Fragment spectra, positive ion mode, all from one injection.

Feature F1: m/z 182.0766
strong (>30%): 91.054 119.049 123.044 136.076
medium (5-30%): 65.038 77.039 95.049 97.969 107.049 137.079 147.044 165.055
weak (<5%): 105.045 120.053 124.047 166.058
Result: Small ions: 107.049 C7H7O+, 91.054 C7H7+, 77.039 C6H5+. Possible markers: 91.054 (benzyl or tropylium). Retention 2.0 min.

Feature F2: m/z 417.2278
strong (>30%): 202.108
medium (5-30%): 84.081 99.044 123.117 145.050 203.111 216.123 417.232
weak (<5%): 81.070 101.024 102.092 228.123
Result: Small ions: 123.117 C9H15+, 99.044 C5H7O2+, 84.081 C5H10N+. Retention 7.9 min.

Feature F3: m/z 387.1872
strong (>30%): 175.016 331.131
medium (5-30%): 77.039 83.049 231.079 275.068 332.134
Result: Small ions: 83.049 C5H7O+, 77.039 C6H5+. Retention 13.8 min.

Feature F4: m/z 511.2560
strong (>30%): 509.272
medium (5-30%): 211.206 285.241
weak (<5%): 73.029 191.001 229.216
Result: Ion formula probably C23H43O10S+. Another ion of the same compound would help confirm this. Some main peaks are unassigned, so the spectrum may be mixed. Retention 14.3 min.

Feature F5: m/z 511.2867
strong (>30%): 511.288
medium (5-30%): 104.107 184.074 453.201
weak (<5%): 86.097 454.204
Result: Small ions: 104.107 C5H14NO+, 86.097 C5H12N+. Possible markers: 104.107 (choline). Retention 14.9 min.

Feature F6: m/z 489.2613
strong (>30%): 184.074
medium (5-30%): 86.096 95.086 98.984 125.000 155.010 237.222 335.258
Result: Small ions: 95.086 C7H11+, 86.096 C5H12N+. Retention 15.7 min.

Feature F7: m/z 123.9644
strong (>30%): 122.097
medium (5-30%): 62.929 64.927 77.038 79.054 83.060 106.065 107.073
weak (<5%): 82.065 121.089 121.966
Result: No annotation. Retention 24.8 min.

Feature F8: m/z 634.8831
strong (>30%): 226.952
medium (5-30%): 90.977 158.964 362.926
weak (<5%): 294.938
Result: Likely inorganic or metal-containing ion. Retention 25.1 min.

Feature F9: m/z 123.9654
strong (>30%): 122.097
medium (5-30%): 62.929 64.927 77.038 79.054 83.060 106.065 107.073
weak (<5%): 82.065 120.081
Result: No annotation. Retention 26.3 min.

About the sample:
Species: Pseudo-nitzschia multistriata
Mass spectrometer: Bruker Daltonics maXis series
Medium: artificial sea water
Material: cell pellet endo-metabolites
Project: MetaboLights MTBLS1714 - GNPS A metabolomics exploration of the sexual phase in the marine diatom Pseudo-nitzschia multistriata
